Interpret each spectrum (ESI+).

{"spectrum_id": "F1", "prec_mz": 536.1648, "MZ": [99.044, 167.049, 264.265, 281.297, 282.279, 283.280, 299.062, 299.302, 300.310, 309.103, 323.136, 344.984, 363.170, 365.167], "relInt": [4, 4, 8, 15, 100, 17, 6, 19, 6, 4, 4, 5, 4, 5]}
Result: Likely siloxane background ion. A better scan would help confirm this. It comes off at 9.3 min.

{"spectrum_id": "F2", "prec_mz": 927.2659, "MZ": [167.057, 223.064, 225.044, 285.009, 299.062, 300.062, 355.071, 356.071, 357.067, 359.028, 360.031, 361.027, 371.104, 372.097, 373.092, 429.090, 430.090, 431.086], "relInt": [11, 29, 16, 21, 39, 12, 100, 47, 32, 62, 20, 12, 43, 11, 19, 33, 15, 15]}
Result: Likely siloxane background ion. It comes off at 9.7 min.

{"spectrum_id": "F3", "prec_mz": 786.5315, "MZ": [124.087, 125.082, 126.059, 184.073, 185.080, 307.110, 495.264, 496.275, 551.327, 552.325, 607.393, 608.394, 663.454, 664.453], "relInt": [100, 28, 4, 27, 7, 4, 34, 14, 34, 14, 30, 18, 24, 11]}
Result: Fragments with one fitting formula: 125.082 C5H9N4+, 124.087 C6H10N3+. It comes off at 9.8 min.

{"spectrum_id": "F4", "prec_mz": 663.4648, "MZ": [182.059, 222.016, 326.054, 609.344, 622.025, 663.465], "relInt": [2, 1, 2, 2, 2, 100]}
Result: Best ion formula, uncertain: C33H68NaO11+. Another ion of the same compound would help confirm this. It comes off at 6.8 min.

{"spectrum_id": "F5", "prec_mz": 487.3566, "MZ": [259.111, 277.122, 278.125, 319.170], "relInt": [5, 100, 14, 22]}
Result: Formula candidates: C34H47O2+ (score 0.82, explains 60%). If C34H47O2+: main product ions: 319.170 C22H23O2+, 277.122 C19H17O2+, 259.111 C19H15O+. It comes off at 8.6 min.

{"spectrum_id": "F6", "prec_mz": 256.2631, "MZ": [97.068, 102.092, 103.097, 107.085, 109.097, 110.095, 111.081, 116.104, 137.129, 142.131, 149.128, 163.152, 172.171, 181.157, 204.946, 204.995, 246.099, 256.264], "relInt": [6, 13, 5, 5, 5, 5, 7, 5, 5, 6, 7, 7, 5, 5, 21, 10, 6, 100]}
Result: Best ion formula, uncertain: C16H34NO+. A better scan would help confirm this. It comes off at 7.0 min.

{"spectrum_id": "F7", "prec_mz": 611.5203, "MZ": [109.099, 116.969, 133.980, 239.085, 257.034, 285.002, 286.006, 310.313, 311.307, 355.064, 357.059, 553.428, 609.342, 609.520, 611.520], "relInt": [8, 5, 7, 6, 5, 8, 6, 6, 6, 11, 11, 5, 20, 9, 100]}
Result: Likely siloxane background ion. A better scan would help confirm this. It comes off at 9.7 min.

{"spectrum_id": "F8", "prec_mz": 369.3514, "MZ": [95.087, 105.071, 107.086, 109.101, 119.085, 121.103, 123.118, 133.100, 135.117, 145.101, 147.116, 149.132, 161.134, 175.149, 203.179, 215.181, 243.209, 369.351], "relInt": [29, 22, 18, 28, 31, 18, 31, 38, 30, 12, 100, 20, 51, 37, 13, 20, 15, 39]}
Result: Composition C27H45+; not identified further. A better scan would help confirm this. It comes off at 9.2 min.

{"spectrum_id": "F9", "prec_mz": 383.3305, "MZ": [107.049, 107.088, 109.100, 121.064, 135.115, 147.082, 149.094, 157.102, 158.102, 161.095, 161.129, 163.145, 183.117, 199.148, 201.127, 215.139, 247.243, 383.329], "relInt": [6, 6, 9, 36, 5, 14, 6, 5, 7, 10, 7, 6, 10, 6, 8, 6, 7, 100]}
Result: Composition C27H43O+; not identified further. It comes off at 9.0 min.

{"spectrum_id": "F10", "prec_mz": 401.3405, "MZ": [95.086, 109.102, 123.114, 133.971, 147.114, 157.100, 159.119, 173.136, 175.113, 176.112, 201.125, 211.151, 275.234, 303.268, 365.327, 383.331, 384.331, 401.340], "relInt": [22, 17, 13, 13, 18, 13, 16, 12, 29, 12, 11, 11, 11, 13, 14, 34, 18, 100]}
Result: Composition C27H45O2+; not identified further. It comes off at 8.0 min.

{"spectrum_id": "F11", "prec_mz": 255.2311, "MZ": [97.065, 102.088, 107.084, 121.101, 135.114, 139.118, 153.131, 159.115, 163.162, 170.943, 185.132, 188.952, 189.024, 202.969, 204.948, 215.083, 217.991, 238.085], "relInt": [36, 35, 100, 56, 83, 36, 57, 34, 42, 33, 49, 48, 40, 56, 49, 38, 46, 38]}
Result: Composition C16H31O2+; not identified further. A better scan would help confirm this. Some main peaks are unassigned, so the spectrum may be mixed. It comes off at 7.0 min.

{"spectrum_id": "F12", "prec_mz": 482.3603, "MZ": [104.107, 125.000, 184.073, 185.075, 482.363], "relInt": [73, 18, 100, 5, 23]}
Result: Likely the lipid LPC O-16:0 (C24H52NO6P, [M+H]+). It comes off at 6.0 min.
Peak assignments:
  104.107 = C5H14NO+
  125.000 = C2H6O4P+
  184.073 = C5H15NO4P+
  482.363 = C24H53NO6P+ precursor

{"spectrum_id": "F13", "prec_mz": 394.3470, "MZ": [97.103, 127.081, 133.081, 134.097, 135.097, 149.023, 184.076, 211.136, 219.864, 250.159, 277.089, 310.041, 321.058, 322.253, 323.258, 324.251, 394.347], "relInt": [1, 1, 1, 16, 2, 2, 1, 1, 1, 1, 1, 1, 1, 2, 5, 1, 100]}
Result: Tentatively DODPA, CC(C)(C)CC(C)(C)c1ccc(Nc2ccc(C(C)(C)CC(C)(C)C)cc2)cc1 (C28H43N, [M+H]+). Likely class: Benzene and substituted derivatives. A better scan would help confirm this. It comes off at 8.7 min.
Peak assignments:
  134.097 = C9H12N+
  322.253 = C23H32N+
  394.347 = C28H44N+ precursor
Ranked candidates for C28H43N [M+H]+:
  DODPA, CC(C)(C)CC(C)(C)c1ccc(Nc2ccc(C(C)(C)CC(C)(C)C)cc2)cc1, p=0.62
  CCCCCC(C)(C)c1ccc(Nc2ccc(C(C)(C)CCCCC)cc2)cc1, p=0.13
  CCC(C)(C)C(C)(C)c1ccc(Nc2ccc(C(C)(C)C(C)(C)CC)cc2)cc1, p=0.05
  CCCC(C)C(C)(C)c1ccc(Nc2ccc(C(C)(C)C(C)CCC)cc2)cc1, p=0.04
  something else, p=0.16

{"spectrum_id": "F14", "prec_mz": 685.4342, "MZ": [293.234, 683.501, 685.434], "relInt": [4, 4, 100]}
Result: Composition C42H63NaO4P+; not identified further. Another ion of the same compound would help confirm this. It comes off at 9.7 min.

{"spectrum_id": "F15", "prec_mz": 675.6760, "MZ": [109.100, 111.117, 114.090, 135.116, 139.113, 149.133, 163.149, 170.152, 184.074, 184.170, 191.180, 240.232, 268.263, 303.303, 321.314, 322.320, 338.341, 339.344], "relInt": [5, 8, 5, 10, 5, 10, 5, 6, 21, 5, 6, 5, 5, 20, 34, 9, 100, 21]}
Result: Best ion formula, uncertain: C44H87N2O2+. It comes off at 8.3 min.
Peak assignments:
  109.100 = C8H13+
  111.117 = C8H15+
  135.116 = C10H15+
  149.133 = C11H17+
  163.149 = C12H19+
  184.170 = C11H22NO+
  191.180 = C14H23+
  240.232 = C15H30NO+
  268.263 = C17H34NO+
  303.303 = C22H39+
  321.314 = C22H41O+
  338.341 = C22H44NO+

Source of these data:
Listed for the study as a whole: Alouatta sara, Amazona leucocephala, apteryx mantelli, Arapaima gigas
Mass spectrometer: maXis
Method: Kinetex Polar C18, qTOF maXis, positive mode
Extract: methanol, 6x diluted
Dataset: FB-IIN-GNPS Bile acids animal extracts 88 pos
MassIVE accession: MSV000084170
